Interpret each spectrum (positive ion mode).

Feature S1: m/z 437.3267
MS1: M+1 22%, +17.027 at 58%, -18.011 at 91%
high [over 30%]: 73.029 [C3H5O2+]	87.044 [C4H7O2+]	88.023	89.060	110.036 [C6H6O2+•]	133.086	365.284 [C26H37O+]	383.293 [C26H39O2+]	401.304 [C26H41O3+]. mid [5 to 30%]: 59.050 [C3H7O+]	80.055	95.086 [C7H11+]	102.068	119.086 [C9H11+]	149.024 [C8H5O3+]	177.112	193.050 [C10H9O4+]	199.127	213.163 [C16H21+]	281.103	419.315 [C26H43O4+]	437.333.
Call: Best ion formula, uncertain: C26H45O5+. Elutes at 699 s. CE 30.

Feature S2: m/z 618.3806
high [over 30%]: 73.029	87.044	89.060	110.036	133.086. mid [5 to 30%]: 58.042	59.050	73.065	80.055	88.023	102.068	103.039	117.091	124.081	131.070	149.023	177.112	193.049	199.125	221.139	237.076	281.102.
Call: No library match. No formula scored well. Low-mass fragments fit 131.070 C6H11O3+, 117.091 C6H13O2+, 103.039 C4H7O3+, 89.060 C4H9O2+, 87.044 C4H7O2+, 73.065 C4H9O+, 73.029 C3H5O2+, 59.050 C3H7O+. Commonly read as 89.060 (polyethylene glycol unit), though other structures fit. The spectrum may be mixed. Elutes at 698 s. CE 30.

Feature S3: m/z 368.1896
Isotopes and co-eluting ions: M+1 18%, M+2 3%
high [over 30%]: 132.011 [C4H6NO2S+]	368.189 [C19H30NO4S+ precursor]. mid [5 to 30%]: 67.055 [C5H7+]	79.055 [C6H7+]	81.070 [C6H9+]	86.006 [C3H4NS+]	91.054 [C7H7+]	93.070 [C7H9+]	95.085 [C7H11+]	107.086 [C8H11+]	116.071 [C5H10NO2+]	149.023 [C8H5O3+]	193.049 [C10H9O4+]	262.162 [C16H24NS+]	308.168 [C17H26NO2S+]	322.184 [C18H28NO2S+]. low [up to 5%]: 101.060 [C5H9O2+]	105.070 [C8H9+]	119.086 [C9H11+]	121.101 [C9H13+]	161.132 [C12H17+]	192.032 [C6H10NO4S+].
Call: Ion C19H30NO4S+, likely [M+H]+ of C19H29NO4S; structure open. Elutes at 697 s. CE 30.

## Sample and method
Mass spectrometer: Thermo Scientific Q Exactive Plus
